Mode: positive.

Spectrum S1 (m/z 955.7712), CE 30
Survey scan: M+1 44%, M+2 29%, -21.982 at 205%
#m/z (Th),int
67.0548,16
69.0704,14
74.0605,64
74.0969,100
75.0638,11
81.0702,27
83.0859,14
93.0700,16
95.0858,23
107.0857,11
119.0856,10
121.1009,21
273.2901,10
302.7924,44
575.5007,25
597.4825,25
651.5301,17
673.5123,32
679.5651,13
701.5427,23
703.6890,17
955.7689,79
Unassigned. RT = 1206 s

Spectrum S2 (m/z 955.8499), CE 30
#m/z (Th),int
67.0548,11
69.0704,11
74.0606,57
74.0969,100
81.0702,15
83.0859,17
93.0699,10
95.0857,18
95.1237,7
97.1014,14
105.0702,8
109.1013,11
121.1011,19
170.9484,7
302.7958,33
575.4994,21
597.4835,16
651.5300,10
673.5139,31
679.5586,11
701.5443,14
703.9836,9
Not annotated. The spectrum may be mixed. RT = 1206 s

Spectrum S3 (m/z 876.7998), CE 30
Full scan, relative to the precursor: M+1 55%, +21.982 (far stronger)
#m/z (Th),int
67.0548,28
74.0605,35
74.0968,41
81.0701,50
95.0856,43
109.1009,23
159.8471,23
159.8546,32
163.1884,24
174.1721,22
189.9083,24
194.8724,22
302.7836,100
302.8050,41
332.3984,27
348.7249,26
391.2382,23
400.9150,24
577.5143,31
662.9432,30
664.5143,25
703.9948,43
Ion formula probably C55H106NO6+. This spectrum alone may not be enough to confirm it. Some main peaks are unassigned, so the spectrum may be mixed. RT = 1206 s

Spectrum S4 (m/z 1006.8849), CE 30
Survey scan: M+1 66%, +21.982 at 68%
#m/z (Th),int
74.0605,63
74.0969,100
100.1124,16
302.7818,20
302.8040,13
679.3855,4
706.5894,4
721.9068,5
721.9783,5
Not annotated. RT = 1207 s

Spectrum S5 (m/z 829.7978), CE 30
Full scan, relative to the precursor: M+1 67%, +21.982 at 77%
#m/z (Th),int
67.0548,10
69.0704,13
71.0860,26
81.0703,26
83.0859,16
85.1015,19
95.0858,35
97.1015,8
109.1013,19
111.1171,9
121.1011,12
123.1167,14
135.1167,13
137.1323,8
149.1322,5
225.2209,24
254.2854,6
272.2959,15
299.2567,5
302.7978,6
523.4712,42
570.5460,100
Unknown. RT = 1210 s

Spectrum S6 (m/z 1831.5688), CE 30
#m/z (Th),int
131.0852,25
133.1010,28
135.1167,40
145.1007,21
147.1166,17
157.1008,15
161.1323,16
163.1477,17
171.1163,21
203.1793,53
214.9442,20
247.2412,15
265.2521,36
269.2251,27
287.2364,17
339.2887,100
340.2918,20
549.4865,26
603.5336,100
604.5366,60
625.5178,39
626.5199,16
Composition C118H208NO12+; not identified further. Another ion of the same compound would help confirm this. RT = 1207 s

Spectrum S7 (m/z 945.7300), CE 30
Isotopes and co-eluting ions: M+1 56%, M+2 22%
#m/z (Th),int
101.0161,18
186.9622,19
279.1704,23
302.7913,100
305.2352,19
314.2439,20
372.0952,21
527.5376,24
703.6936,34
Composition C59H102KO6+; not identified further. Another ion of the same compound would help confirm this. RT = 1205 s

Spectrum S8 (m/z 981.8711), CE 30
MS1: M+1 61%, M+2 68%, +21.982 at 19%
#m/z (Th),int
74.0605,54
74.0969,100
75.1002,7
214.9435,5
Unknown. RT = 1208 s

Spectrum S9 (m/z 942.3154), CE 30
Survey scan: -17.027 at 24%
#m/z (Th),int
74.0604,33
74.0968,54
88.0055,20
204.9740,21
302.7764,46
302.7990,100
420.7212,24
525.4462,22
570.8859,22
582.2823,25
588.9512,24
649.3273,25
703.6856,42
No annotation. RT = 1206 s

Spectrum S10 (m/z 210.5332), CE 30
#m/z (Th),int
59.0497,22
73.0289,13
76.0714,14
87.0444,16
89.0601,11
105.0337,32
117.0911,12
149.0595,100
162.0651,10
No annotation. The spectrum may be mixed. RT = 1209 s

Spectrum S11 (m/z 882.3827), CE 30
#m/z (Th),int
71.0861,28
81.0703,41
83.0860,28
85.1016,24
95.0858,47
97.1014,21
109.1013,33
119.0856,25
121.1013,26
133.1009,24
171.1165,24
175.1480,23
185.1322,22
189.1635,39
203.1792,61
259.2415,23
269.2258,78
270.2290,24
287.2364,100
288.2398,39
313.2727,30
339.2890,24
Unknown. The spectrum may be mixed. RT = 1210 s

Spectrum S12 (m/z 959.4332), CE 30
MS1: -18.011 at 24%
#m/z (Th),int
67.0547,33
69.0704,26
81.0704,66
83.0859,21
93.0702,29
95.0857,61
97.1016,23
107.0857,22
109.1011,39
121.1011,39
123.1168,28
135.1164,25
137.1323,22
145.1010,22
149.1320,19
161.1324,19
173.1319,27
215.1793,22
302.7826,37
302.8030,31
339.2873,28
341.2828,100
No annotation. RT = 1209 s

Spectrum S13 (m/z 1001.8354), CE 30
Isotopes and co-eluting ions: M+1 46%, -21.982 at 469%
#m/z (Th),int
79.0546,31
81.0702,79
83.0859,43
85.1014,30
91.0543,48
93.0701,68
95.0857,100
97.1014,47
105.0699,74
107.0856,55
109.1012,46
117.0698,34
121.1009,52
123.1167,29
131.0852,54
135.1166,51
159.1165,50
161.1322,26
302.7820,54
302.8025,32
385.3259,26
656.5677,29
Not annotated. RT = 1210 s

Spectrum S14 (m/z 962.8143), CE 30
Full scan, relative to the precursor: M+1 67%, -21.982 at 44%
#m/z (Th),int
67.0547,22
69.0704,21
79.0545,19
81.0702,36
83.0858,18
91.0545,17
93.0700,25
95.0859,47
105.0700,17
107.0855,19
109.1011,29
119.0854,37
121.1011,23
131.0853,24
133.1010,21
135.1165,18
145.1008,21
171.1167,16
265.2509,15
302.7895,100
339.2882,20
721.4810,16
Ion formula probably C62H108NO6+. This scan alone may not settle the call. Confidence 0.73. RT = 1205 s.
Peaks: 67.0547 C5H7+ | 69.0704 C5H9+ | 79.0545 C6H7+ | 81.0702 C6H9+ | 83.0858 C6H11+ | 91.0545 C7H7+ | 93.0700 C7H9+ | 95.0859 C7H11+ | 105.0700 C8H9+ | 107.0855 C8H11+ | 109.1011 C8H13+ | 119.0854 C9H11+ | 121.1011 C9H13+ | 131.0853 C10H11+ | 133.1010 C10H13+ | 135.1165 C10H15+ | 145.1008 C11H13+ | 171.1167 C13H15+

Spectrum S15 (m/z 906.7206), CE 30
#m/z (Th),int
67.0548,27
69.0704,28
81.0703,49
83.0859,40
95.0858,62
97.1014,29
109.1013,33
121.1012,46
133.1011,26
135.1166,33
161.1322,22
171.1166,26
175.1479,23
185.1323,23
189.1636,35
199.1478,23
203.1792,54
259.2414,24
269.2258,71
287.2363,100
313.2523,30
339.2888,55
No annotation. RT = 1209 s

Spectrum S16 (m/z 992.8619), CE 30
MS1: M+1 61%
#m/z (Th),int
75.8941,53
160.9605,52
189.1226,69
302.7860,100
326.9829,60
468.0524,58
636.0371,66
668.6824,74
Ion formula probably C64H114NO6+. Some main peaks are unassigned, so the spectrum may be mixed. RT = 1208 s

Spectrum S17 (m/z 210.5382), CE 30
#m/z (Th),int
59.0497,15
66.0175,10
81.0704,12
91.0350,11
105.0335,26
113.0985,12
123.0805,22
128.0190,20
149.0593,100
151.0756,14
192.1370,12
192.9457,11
Unassigned. The spectrum may be mixed. RT = 1209 s

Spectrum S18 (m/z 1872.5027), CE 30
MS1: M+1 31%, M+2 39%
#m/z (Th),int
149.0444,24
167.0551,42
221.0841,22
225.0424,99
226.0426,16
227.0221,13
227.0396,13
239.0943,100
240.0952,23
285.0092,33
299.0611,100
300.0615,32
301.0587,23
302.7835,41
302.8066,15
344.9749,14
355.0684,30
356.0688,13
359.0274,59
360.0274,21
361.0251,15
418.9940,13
Reads as siloxane background ion. Confidence 0.95. RT = 1205 s

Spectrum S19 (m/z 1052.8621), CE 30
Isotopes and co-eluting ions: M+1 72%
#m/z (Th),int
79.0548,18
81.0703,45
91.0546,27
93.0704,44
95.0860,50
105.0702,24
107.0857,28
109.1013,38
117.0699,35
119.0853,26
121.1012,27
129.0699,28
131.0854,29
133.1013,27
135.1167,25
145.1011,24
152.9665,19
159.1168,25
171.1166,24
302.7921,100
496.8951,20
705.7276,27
No annotation. RT = 1209 s

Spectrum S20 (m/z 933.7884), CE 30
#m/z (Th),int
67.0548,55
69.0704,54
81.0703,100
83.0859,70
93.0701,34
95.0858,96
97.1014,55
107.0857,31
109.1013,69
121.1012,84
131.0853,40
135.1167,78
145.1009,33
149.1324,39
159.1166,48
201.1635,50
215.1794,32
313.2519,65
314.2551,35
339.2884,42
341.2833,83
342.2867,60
Ion formula probably C61H105O6+. The spectrum may be mixed. RT = 1208 s.
Peaks: 67.0548 C5H7+ | 69.0704 C5H9+ | 81.0703 C6H9+ | 83.0859 C6H11+ | 93.0701 C7H9+ | 95.0858 C7H11+ | 97.1014 C7H13+ | 107.0857 C8H11+ | 109.1013 C8H13+ | 121.1012 C9H13+ | 131.0853 C10H11+ | 135.1167 C10H15+ | 145.1009 C11H13+ | 149.1324 C11H17+ | 159.1166 C12H15+ | 201.1635 C15H21+ | 215.1794 C16H23+

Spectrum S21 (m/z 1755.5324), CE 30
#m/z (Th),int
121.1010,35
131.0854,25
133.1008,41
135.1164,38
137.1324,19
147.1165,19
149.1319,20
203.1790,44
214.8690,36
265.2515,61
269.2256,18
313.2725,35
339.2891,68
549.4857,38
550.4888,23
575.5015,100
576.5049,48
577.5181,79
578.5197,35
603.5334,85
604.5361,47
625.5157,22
Ion formula probably C112H204NO12+. Another ion of the same compound would help confirm this. RT = 1210 s

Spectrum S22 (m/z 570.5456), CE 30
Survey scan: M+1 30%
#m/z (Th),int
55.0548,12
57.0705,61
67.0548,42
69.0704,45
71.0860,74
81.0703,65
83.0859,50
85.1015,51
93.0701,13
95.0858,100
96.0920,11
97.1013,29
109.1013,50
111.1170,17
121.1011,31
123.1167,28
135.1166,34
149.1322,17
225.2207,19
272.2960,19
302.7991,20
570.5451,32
Formula candidates: C35H72NO4+ 0.74. Assuming C35H72NO4+: main product ions: 272.2960 C17H38NO+, 149.1322 C11H17+, 135.1166 C10H15+, 123.1167 C9H15+, 121.1011 C9H13+, 111.1170 C8H15+, 109.1013 C8H13+, 97.1013 C7H13+, 95.0858 C7H11+, 93.0701 C7H9+, 85.1015 C6H13+, 83.0859 C6H11+, 81.0703 C6H9+, 71.0860 C5H11+, 69.0704 C5H9+, 67.0548 C5H7+, 57.0705 C4H9+, 55.0548 C4H7+. RT = 1210 s

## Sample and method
Acquired on: Thermo Q Exactive HF-X Orbitrap
Run type: pooled QC
Method: data-dependent MS2, positive mode
Run details: chromatography: Reversed phase; Thermo Accucore C30 (150 x 2.1mm,2.6um); material: Hep3B Cells
Project: Hep3B PNPLA3 wild type and PNPLA3(I148M) lipidomics
